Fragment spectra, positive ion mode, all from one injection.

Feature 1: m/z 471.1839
strong (>30%): 195.0611 [C8H12NaO4+] 213.0727 281.0987 299.1109 367.1350 385.1447 471.1824 [C20H32NaO11+ (precursor)]
medium (5-30%): 123.0407 282.1041 300.1103 368.1426
weak (<5%): 69.0669 107.0840 121.0613 [C6H10NaO+] 127.0347 [C4H8NaO3+] 131.0849 [C10H11+] 135.0820 173.1338 196.0673 214.0761 216.1263 386.1489 469.2795
-> Likely CC(O)CC(=O)OC(C)CC(=O)OC(C)CC(=O)OC(C)CC(=O)OC(C)CC(=O)O (C20H32O11, [M+Na]+). Class: Carboxylic acids and derivatives. Confidence 0.76. RT 273 s.
Candidates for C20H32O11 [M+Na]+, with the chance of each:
0.76 CC(O)CC(=O)OC(C)CC(=O)OC(C)CC(=O)OC(C)CC(=O)OC(C)CC(=O)O
0.24 something else

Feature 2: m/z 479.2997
strong (>30%): 287.2018 [C19H27O2+] 293.2104 [C18H29O3+] 294.2152 463.3539 477.2772
medium (5-30%): 95.0834 [C7H11+] 100.0756 105.0694 [C8H9+] 109.0652 [C7H9O+] 119.0841 [C9H11+] 121.0991 [C9H13+] 123.0436 129.1372 131.0851 [C10H11+] 147.1140 159.1161 [C12H15+] 173.1317 [C13H17+] 209.0868 269.1890 [C19H25O+] 287.0557 336.2508 392.2822 410.2837 425.2658 [C27H37O4+] 451.0992 464.3506 477.3152 479.2945 [C27H43O7+ (precursor)]
-> Ion formula probably C27H43O7+. Confidence 0.55. RT 283 s.

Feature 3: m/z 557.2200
strong (>30%): 195.0620 281.0985 299.1094 367.1370 385.1465 557.2219 [C24H38NaO13+ (precursor)]
medium (5-30%): 213.0738 282.1039 368.1409 453.1739 471.1827 472.1888
weak (<5%): 175.1117 [C12H15O+] 199.1815 214.0762 283.1076 386.1555 454.1764
-> Likely CC(O)CC(=O)OC(C)CC(=O)OC(C)CC(=O)OC(C)CC(=O)OC(C)CC(=O)OC(C)CC(=O)O (C24H38O13, [M+Na]+). Class: Carboxylic acids and derivatives. Confidence 0.78. RT 296 s.
Candidates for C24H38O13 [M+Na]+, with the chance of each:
0.78 CC(O)CC(=O)OC(C)CC(=O)OC(C)CC(=O)OC(C)CC(=O)OC(C)CC(=O)OC(C)CC(=O)O
0.22 something else

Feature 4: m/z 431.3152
strong (>30%): 147.1162 [C11H15+] 255.2098 [C19H27+] 271.2049 [C19H27O+] 273.2209 [C19H29O+] 287.1998 [C19H27O2+]
medium (5-30%): 107.0847 [C8H11+] 109.1000 [C8H13+] 121.0998 [C9H13+] 133.0985 [C10H13+] 135.1171 [C10H15+] 143.0849 [C11H11+] 145.1035 149.0940 [C10H13O+] 149.1305 [C11H17+] 159.1159 [C12H15+] 161.0951 [C11H13O+] 161.1312 [C12H17+] 173.1305 [C13H17+] 213.1641 [C16H21+] 251.1771 253.1933 [C19H25+] 254.1975 256.2092 269.1929 274.2219 285.1813 [C19H25O2+] 288.2023 429.3064
-> Ion formula probably C27H43O4+. A better scan would help confirm this. Confidence 0.88. RT 416 s.

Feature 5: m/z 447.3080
strong (>30%): 133.0640 [C9H9O+]
medium (5-30%): 105.0701 [C8H9+] 107.0856 [C8H11+] 111.0796 [C7H11O+] 133.0965 134.0672 135.0771 135.1156 [C10H15+] 147.1149 [C11H15+] 151.0737 [C9H11O2+] 159.1141 [C12H15+] 161.1308 [C12H17+] 165.0872 169.0983 [C13H13+] 179.0388 183.1168 [C14H15+] 195.1396 215.1816 253.1935 [C19H25+] 269.1845 271.2059 [C19H27O+] 287.1959 [C19H27O2+] 289.2125 [C19H29O2+] 295.2075 297.1310 299.2338 [C21H31O+] 445.2967 447.3133
-> Ion formula probably C27H43O5+. This spectrum alone may not be enough to confirm it. Confidence 0.55. RT 297 s.

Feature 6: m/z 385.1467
strong (>30%): 195.0618 213.0723 281.0988 299.1097 385.1461 [C16H26NaO9+ (precursor)]
medium (5-30%): 165.0173 [C8H5O4+] 269.0779 282.1020 300.1108
weak (<5%): 166.0194 183.0301 196.0687 197.0657 214.0755
-> Likely CC(O)CC(=O)OC(C)CC(=O)OC(C)CC(=O)OC(C)CC(=O)O (C16H26O9, [M+Na]+). Class: Carboxylic acids and derivatives. Confidence 0.76. RT 243 s.
Candidates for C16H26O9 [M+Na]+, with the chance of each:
0.76 CC(O)CC(=O)OC(C)CC(=O)OC(C)CC(=O)OC(C)CC(=O)O
0.24 something else

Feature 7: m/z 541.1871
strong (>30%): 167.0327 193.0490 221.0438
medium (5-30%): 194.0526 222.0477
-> Tentative formulas, best first: C20H33N2O15+ 0.12. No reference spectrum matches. RT 412 s.

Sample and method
Organism: Ceratotherium simum simum
MS platform: maXis
Preparation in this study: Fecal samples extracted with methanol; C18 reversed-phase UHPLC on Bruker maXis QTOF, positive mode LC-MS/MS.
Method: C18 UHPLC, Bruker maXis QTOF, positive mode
Extract: methanol
Material: feces
Study: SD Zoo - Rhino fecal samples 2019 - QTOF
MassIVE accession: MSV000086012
